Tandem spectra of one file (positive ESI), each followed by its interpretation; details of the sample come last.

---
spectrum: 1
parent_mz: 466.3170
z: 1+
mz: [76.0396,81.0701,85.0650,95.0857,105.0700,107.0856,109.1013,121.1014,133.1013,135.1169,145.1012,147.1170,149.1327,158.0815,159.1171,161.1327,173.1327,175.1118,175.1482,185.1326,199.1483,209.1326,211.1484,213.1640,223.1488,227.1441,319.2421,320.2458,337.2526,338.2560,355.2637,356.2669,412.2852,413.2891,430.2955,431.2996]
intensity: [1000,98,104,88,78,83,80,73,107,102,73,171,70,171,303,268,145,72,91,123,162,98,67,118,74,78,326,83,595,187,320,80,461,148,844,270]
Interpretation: Tentatively glycohyocholic acid, CC(CCC(=O)NCC(=O)O)C1CCC2C3C(O)C(O)C4CC(O)CCC4(C)C3CCC12C (C26H43NO6, [M+H]+). Class: Steroids and steroid derivatives. Retention time: 2.9 min.
Annotated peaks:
  430.2955 = C26H40NO4+ loss of 2 H2O
  412.2852 = C26H38NO3+ loss of 3 H2O
  355.2637 = C24H35O2+
  337.2526 = C24H33O+
  319.2421 = C24H31+
  227.1441 = C16H19O+
  223.1488 = C17H19+
  213.1640 = C16H21+
  211.1484 = C16H19+
  209.1326 = C16H17+
  199.1483 = C15H19+
  185.1326 = C14H17+
  175.1482 = C13H19+
  175.1118 = C12H15O+
  173.1327 = C13H17+
  161.1327 = C12H17+
  159.1171 = C12H15+
  158.0815 = C7H12NO3+
  149.1327 = C11H17+
  147.1170 = C11H15+
  145.1012 = C11H13+
  135.1169 = C10H15+
  133.1013 = C10H13+
  121.1014 = C9H13+
  109.1013 = C8H13+
  107.0856 = C8H11+
  105.0700 = C8H9+
  95.0857 = C7H11+
  85.0650 = C5H9O+
  81.0701 = C6H9+
  76.0396 = C2H6NO2+
Ranked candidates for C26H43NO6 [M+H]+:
  glycohyocholic acid, CC(CCC(=O)NCC(=O)O)C1CCC2C3C(O)C(O)C4CC(O)CCC4(C)C3CCC12C 68%
  not listed 32%

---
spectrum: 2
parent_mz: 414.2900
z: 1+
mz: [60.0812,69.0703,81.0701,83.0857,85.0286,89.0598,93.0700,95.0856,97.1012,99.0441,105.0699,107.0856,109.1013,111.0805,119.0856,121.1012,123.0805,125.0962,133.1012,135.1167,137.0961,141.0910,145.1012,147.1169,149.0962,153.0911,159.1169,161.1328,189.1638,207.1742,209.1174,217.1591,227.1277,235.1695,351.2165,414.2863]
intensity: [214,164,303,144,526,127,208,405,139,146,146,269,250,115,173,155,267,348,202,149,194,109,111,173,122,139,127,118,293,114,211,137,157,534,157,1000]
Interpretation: Small ions: 161.1328 C12H17+, 159.1169 C12H15+, 147.1169 C11H15+, 145.1012 C11H13+, 135.1167 C10H15+, 133.1012 C10H13+, 121.1012 C9H13+, 119.0856 C9H11+, 109.1013 C8H13+, 107.0856 C8H11+, 105.0699 C8H9+, 97.1012 C7H13+, 95.0856 C7H11+, 93.0700 C7H9+, 89.0598 C4H9O2+, 85.0286 C4H5O2+, 83.0857 C6H11+, 81.0701 C6H9+, 69.0703 C5H9+, 60.0812 C3H10N+. Possible markers: 89.0598 (polyethylene glycol unit), 85.0286 (the acylcarnitine marker). Retention time: 2.9 min.

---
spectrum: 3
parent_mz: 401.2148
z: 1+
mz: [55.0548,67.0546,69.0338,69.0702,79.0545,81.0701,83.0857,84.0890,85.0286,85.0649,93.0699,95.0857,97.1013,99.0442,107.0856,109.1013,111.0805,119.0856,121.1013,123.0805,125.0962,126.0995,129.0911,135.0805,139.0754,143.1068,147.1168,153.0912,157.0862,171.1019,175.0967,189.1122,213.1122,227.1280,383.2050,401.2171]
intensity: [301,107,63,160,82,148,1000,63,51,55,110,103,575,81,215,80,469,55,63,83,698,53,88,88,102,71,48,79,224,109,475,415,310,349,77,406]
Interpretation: Best ion formula, uncertain: C20H33O8+. Retention time: 2.9 min.
Annotated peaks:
  401.2171 = precursor
  383.2050 = C20H31O7+ loss of H2O
  227.1280 = C12H19O4+
  213.1122 = C11H17O4+
  189.1122 = C9H17O4+
  175.0967 = C8H15O4+
  171.1019 = C9H15O3+
  157.0862 = C8H13O3+
  153.0912 = C9H13O2+
  147.1168 = C11H15+
  143.1068 = C8H15O2+
  139.0754 = C8H11O2+
  135.0805 = C9H11O+
  129.0911 = C7H13O2+
  125.0962 = C8H13O+
  123.0805 = C8H11O+
  121.1013 = C9H13+
  119.0856 = C9H11+
  111.0805 = C7H11O+
  109.1013 = C8H13+
  107.0856 = C8H11+
  99.0442 = C5H7O2+
  97.1013 = C7H13+
  95.0857 = C7H11+
  93.0699 = C7H9+
  85.0649 = C5H9O+
  85.0286 = C4H5O2+
  83.0857 = C6H11+
  81.0701 = C6H9+
  79.0545 = C6H7+
  69.0702 = C5H9+
  69.0338 = C4H5O+
  67.0546 = C5H7+
  55.0548 = C4H7+

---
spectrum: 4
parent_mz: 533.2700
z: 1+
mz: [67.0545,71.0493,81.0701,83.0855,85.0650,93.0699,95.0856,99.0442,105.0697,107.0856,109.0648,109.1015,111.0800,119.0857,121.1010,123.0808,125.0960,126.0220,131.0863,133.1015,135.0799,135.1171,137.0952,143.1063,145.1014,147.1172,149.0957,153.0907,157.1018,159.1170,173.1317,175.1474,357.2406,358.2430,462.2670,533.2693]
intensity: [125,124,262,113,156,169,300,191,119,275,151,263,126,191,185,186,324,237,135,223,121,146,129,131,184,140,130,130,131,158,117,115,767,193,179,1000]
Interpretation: Best ion formula, uncertain: C27H42NaO9+. Retention time: 2.9 min.
Annotated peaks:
  533.2693 = precursor
  357.2406 = C21H34NaO3+
  175.1474 = C13H19+
  173.1317 = C13H17+
  159.1170 = C12H15+
  157.1018 = C12H13+
  153.0907 = C9H13O2+
  149.0957 = C10H13O+
  147.1172 = C11H15+
  145.1014 = C11H13+
  143.1063 = C8H15O2+
  137.0952 = C9H13O+
  135.1171 = C10H15+
  135.0799 = C9H11O+
  133.1015 = C10H13+
  131.0863 = C10H11+
  125.0960 = C8H13O+
  123.0808 = C8H11O+
  121.1010 = C9H13+
  119.0857 = C9H11+
  111.0800 = C7H11O+
  109.1015 = C8H13+
  109.0648 = C7H9O+
  107.0856 = C8H11+
  105.0697 = C8H9+
  99.0442 = C5H7O2+
  95.0856 = C7H11+
  93.0699 = C7H9+
  85.0650 = C5H9O+
  83.0855 = C6H11+
  81.0701 = C6H9+
  71.0493 = C4H7O+
  67.0545 = C5H7+

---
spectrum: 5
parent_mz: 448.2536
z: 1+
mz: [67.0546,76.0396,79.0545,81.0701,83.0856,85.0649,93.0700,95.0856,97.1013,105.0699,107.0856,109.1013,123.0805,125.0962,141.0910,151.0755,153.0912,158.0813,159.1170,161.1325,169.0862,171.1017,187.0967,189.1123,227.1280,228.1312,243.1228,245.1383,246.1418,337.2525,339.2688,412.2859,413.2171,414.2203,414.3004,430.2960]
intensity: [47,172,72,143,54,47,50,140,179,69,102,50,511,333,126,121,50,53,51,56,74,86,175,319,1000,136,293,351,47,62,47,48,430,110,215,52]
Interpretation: Best ion formula, uncertain: C21H38NO9+. Retention time: 2.9 min.
Annotated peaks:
  413.2171 = C21H33O8+ loss of H2O + NH3
  245.1383 = C12H21O5+
  243.1228 = C12H19O5+
  227.1280 = C12H19O4+
  189.1123 = C9H17O4+
  187.0967 = C9H15O4+
  171.1017 = C9H15O3+
  169.0862 = C9H13O3+
  161.1325 = C12H17+
  159.1170 = C12H15+
  158.0813 = C7H12NO3+
  153.0912 = C9H13O2+
  151.0755 = C9H11O2+
  141.0910 = C8H13O2+
  125.0962 = C8H13O+
  123.0805 = C8H11O+
  109.1013 = C8H13+
  107.0856 = C8H11+
  105.0699 = C8H9+
  97.1013 = C7H13+
  95.0856 = C7H11+
  93.0700 = C7H9+
  85.0649 = C5H9O+
  83.0856 = C6H11+
  81.0701 = C6H9+
  79.0545 = C6H7+
  67.0546 = C5H7+

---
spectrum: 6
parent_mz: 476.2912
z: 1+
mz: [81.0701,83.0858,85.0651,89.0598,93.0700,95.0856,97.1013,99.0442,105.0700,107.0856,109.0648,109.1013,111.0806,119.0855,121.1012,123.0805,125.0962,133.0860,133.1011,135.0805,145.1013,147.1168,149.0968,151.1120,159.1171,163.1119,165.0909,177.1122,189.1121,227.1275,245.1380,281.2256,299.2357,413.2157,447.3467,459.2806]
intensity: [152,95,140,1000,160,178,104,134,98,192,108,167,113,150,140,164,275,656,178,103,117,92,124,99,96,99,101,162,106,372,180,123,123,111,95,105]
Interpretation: Small ions: 159.1171 C12H15+, 149.0968 C10H13O+, 147.1168 C11H15+, 145.1013 C11H13+, 133.1011 C10H13+, 121.1012 C9H13+, 119.0855 C9H11+, 109.1013 C8H13+, 107.0856 C8H11+, 105.0700 C8H9+, 97.1013 C7H13+, 95.0856 C7H11+, 93.0700 C7H9+, 89.0598 C4H9O2+, 83.0858 C6H11+, 81.0701 C6H9+. Possible markers: 89.0598 (polyethylene glycol unit). Retention time: 2.9 min.

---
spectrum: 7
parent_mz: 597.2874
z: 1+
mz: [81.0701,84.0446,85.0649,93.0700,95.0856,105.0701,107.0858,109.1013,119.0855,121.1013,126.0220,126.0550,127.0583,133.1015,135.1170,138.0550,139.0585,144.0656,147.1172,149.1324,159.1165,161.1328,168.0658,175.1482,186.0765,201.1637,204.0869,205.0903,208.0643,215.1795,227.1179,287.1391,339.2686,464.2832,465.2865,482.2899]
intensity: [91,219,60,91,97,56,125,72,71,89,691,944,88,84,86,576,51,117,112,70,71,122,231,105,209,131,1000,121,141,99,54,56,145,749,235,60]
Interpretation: Best ion formula, uncertain: C26H49N2O9S2+. Retention time: 2.9 min.
Annotated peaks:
  339.2686 = C24H35O+
  287.1391 = C16H19N2O3+
  227.1179 = C14H15N2O+
  215.1795 = C16H23+
  208.0643 = C7H14NO4S+
  201.1637 = C15H21+
  186.0765 = C8H12NO4+
  175.1482 = C13H19+
  168.0658 = C8H10NO3+
  161.1328 = C12H17+
  159.1165 = C12H15+
  149.1324 = C11H17+
  147.1172 = C11H15+
  144.0656 = C6H10NO3+
  138.0550 = C7H8NO2+
  135.1170 = C10H15+
  133.1015 = C10H13+
  126.0550 = C6H8NO2+
  126.0220 = C2H8NO3S+
  121.1013 = C9H13+
  119.0855 = C9H11+
  109.1013 = C8H13+
  107.0858 = C8H11+
  105.0701 = C8H9+
  95.0856 = C7H11+
  93.0700 = C7H9+
  85.0649 = C5H9O+
  84.0446 = C4H6NO+
  81.0701 = C6H9+
Ranked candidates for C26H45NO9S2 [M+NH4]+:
  Taurochenodeoxycholic acid 3-sulfate, CC(CCC(=O)NCCS(=O)(=O)O)C1CCC2C3C(O)CC4CC(OS(=O)(=O)O)CCC4(C)C3CCC12C 21%
  Taurochenodeoxycholic acid 7-sulfate, CC(CCC(=O)NCCS(=O)(=O)O)C1CCC2C3C(OS(=O)(=O)O)CC4CC(O)CCC4(C)C3CCC12C 4%
  not listed 75%

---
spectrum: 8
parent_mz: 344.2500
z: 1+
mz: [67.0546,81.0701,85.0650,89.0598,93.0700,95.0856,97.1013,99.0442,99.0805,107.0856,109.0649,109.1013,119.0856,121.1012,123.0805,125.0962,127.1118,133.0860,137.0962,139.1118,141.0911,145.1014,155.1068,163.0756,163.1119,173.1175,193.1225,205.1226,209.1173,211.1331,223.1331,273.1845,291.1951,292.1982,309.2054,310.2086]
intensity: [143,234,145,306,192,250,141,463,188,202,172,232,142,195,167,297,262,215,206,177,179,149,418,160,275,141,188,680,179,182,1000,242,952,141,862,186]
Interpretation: Small ions: 121.1012 C9H13+, 119.0856 C9H11+, 109.1013 C8H13+, 107.0856 C8H11+, 97.1013 C7H13+, 95.0856 C7H11+, 93.0700 C7H9+, 89.0598 C4H9O2+, 81.0701 C6H9+, 67.0546 C5H7+. Possible markers: 89.0598 (polyethylene glycol unit). Retention time: 2.9 min.

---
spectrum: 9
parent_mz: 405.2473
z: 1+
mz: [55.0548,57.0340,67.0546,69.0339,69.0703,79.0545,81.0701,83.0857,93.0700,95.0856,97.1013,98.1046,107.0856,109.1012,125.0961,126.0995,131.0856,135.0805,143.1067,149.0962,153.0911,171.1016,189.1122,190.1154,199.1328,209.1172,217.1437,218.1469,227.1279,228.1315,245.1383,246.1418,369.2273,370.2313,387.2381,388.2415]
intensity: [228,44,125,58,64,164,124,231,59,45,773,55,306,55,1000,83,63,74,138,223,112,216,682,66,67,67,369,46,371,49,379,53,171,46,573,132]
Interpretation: Best ion formula, uncertain: C20H37O8+. Retention time: 3.0 min.
Annotated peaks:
  387.2381 = C20H35O7+ loss of H2O
  369.2273 = C20H33O6+ loss of 2 H2O
  245.1383 = C12H21O5+
  227.1279 = C12H19O4+
  217.1437 = C11H21O4+
  209.1172 = C12H17O3+
  199.1328 = C11H19O3+
  189.1122 = C9H17O4+
  171.1016 = C9H15O3+
  153.0911 = C9H13O2+
  149.0962 = C10H13O+
  143.1067 = C8H15O2+
  135.0805 = C9H11O+
  131.0856 = C10H11+
  125.0961 = C8H13O+
  109.1012 = C8H13+
  107.0856 = C8H11+
  97.1013 = C7H13+
  95.0856 = C7H11+
  93.0700 = C7H9+
  83.0857 = C6H11+
  81.0701 = C6H9+
  79.0545 = C6H7+
  69.0703 = C5H9+
  69.0339 = C4H5O+
  67.0546 = C5H7+
  57.0340 = C3H5O+
  55.0548 = C4H7+

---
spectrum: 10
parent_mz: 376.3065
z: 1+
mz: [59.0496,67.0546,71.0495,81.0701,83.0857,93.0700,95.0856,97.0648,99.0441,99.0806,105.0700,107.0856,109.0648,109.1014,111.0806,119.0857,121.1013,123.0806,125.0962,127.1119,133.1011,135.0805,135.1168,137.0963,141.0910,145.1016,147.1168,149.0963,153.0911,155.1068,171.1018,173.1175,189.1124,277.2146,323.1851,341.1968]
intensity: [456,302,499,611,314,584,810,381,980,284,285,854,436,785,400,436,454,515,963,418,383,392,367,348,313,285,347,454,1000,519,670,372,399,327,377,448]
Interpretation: Ion C20H42NO5+, likely [M+NH4]+ of C20H38O5; structure open. This scan alone may not settle the call. Retention time: 3.0 min.
Annotated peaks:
  277.2146 = C18H29O2+ loss of C2H13NO3
  189.1124 = C9H17O4+
  173.1175 = C9H17O3+
  171.1018 = C9H15O3+
  155.1068 = C9H15O2+
  153.0911 = C9H13O2+
  149.0963 = C10H13O+
  147.1168 = C11H15+
  145.1016 = C11H13+
  141.0910 = C8H13O2+
  137.0963 = C9H13O+
  135.1168 = C10H15+
  135.0805 = C9H11O+
  133.1011 = C10H13+
  127.1119 = C8H15O+
  125.0962 = C8H13O+
  123.0806 = C8H11O+
  121.1013 = C9H13+
  119.0857 = C9H11+
  111.0806 = C7H11O+
  109.1014 = C8H13+
  109.0648 = C7H9O+
  107.0856 = C8H11+
  105.0700 = C8H9+
  99.0806 = C6H11O+
  99.0441 = C5H7O2+
  97.0648 = C6H9O+
  95.0856 = C7H11+
  93.0700 = C7H9+
  83.0857 = C6H11+
  81.0701 = C6H9+
  71.0495 = C4H7O+
  67.0546 = C5H7+
  59.0496 = C3H7O+

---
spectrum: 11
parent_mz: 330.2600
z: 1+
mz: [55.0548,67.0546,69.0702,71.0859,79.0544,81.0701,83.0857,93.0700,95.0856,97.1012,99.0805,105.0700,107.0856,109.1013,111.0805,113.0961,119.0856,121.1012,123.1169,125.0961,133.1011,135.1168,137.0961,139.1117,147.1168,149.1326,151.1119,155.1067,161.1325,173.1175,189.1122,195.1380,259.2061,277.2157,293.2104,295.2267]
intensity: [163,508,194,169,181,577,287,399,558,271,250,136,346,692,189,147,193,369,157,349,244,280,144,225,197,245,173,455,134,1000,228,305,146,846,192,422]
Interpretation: Small ions: 123.1169 C9H15+, 121.1012 C9H13+, 119.0856 C9H11+, 109.1013 C8H13+, 107.0856 C8H11+, 105.0700 C8H9+, 97.1012 C7H13+, 95.0856 C7H11+, 93.0700 C7H9+, 83.0857 C6H11+, 81.0701 C6H9+, 79.0544 C6H7+, 71.0859 C5H11+, 69.0702 C5H9+, 67.0546 C5H7+, 55.0548 C4H7+. Retention time: 3.0 min.

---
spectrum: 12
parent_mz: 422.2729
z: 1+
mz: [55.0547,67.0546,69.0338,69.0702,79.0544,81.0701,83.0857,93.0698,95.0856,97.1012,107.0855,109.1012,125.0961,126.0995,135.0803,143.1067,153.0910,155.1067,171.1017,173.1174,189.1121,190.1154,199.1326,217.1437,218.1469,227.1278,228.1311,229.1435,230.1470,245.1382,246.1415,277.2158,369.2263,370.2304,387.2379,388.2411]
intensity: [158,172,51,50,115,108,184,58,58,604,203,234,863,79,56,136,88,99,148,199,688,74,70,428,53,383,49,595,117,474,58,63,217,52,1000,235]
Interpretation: Best ion formula, uncertain: C20H40NO8+. Retention time: 3.0 min.
Annotated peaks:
  387.2379 = C20H35O7+ loss of H2O + NH3
  369.2263 = C20H33O6+ loss of 2 H2O + NH3
  277.2158 = C18H29O2+
  245.1382 = C12H21O5+
  229.1435 = C12H21O4+
  227.1278 = C12H19O4+
  217.1437 = C11H21O4+
  199.1326 = C11H19O3+
  189.1121 = C9H17O4+
  173.1174 = C9H17O3+
  171.1017 = C9H15O3+
  155.1067 = C9H15O2+
  153.0910 = C9H13O2+
  143.1067 = C8H15O2+
  135.0803 = C9H11O+
  125.0961 = C8H13O+
  109.1012 = C8H13+
  107.0855 = C8H11+
  97.1012 = C7H13+
  95.0856 = C7H11+
  93.0698 = C7H9+
  83.0857 = C6H11+
  81.0701 = C6H9+
  79.0544 = C6H7+
  69.0702 = C5H9+
  69.0338 = C4H5O+
  67.0546 = C5H7+
  55.0547 = C4H7+

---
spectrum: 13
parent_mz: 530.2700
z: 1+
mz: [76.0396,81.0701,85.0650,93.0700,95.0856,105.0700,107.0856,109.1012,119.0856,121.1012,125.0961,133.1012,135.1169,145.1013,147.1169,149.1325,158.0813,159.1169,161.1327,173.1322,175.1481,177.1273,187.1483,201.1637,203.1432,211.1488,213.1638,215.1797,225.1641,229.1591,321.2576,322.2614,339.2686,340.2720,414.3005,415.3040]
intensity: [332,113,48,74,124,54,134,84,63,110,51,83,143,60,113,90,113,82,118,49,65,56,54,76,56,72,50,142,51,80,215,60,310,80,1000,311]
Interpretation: Small ions: 161.1327 C12H17+, 159.1169 C12H15+, 149.1325 C11H17+, 147.1169 C11H15+, 145.1013 C11H13+, 135.1169 C10H15+, 133.1012 C10H13+, 121.1012 C9H13+, 119.0856 C9H11+, 109.1012 C8H13+, 107.0856 C8H11+, 105.0700 C8H9+, 95.0856 C7H11+, 93.0700 C7H9+, 81.0701 C6H9+, 76.0396 C2H6NO2+. Retention time: 3.0 min.

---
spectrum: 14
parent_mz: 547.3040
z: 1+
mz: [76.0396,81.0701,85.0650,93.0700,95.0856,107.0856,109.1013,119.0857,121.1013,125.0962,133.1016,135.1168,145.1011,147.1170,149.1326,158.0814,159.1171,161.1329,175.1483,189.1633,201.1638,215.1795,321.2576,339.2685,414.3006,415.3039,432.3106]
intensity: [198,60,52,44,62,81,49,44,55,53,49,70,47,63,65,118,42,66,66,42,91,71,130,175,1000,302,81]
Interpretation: Tentatively CC(CCC(=O)NCC(=O)O)C1CCC2C3C(O)CC4CC(OS(=O)(=O)O)CCC4(C)C3CCC12C or a related isomer (C26H43NO8S, [M+NH4]+). Class: Steroids and steroid derivatives. Retention time: 3.0 min.
Annotated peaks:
  339.2685 = C24H35O+
  215.1795 = C16H23+
  201.1638 = C15H21+
  189.1633 = C14H21+
  175.1483 = C13H19+
  161.1329 = C12H17+
  159.1171 = C12H15+
  158.0814 = C7H12NO3+
  149.1326 = C11H17+
  147.1170 = C11H15+
  145.1011 = C11H13+
  135.1168 = C10H15+
  133.1016 = C10H13+
  125.0962 = C8H13O+
  121.1013 = C9H13+
  119.0857 = C9H11+
  109.1013 = C8H13+
  107.0856 = C8H11+
  95.0856 = C7H11+
  93.0700 = C7H9+
  85.0650 = C5H9O+
  81.0701 = C6H9+
  76.0396 = C2H6NO2+
Ranked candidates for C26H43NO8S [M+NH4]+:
  CC(CCC(=O)NCC(=O)O)C1CCC2C3C(O)CC4CC(OS(=O)(=O)O)CCC4(C)C3CCC12C 13%
  glycochenodeoxycholic acid 7-sulfate, CC(CCC(=O)NCC(=O)O)C1CCC2C3C(OS(=O)(=O)O)CC4CC(O)CCC4(C)C3CCC12C 6%
  not listed 81%

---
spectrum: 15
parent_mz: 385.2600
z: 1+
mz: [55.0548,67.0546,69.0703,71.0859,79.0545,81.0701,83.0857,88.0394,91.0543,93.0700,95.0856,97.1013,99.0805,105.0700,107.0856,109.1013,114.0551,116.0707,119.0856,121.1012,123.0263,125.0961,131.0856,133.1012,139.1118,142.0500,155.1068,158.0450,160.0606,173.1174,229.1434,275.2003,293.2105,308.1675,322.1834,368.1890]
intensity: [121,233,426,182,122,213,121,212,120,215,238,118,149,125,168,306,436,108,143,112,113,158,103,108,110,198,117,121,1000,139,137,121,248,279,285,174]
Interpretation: The ion is C21H37O6+. This scan alone may not settle the call. Retention time: 3.0 min.
Annotated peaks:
  293.2105 = C18H29O3+ loss of C3H8O3
  275.2003 = C18H27O2+
  229.1434 = C12H21O4+
  173.1174 = C9H17O3+
  155.1068 = C9H15O2+
  139.1118 = C9H15O+
  133.1012 = C10H13+
  131.0856 = C10H11+
  125.0961 = C8H13O+
  121.1012 = C9H13+
  119.0856 = C9H11+
  109.1013 = C8H13+
  107.0856 = C8H11+
  105.0700 = C8H9+
  99.0805 = C6H11O+
  97.1013 = C7H13+
  95.0856 = C7H11+
  93.0700 = C7H9+
  91.0543 = C7H7+
  83.0857 = C6H11+
  81.0701 = C6H9+
  79.0545 = C6H7+
  71.0859 = C5H11+
  69.0703 = C5H9+
  67.0546 = C5H7+
  55.0548 = C4H7+

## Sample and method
Source: Homo sapiens
Instrument: Q Exactive
This injection: time: day 3; extract: ethanol-water (9:1); material: feces; method: C18 reverse phase, positive ESI, Q Exactive
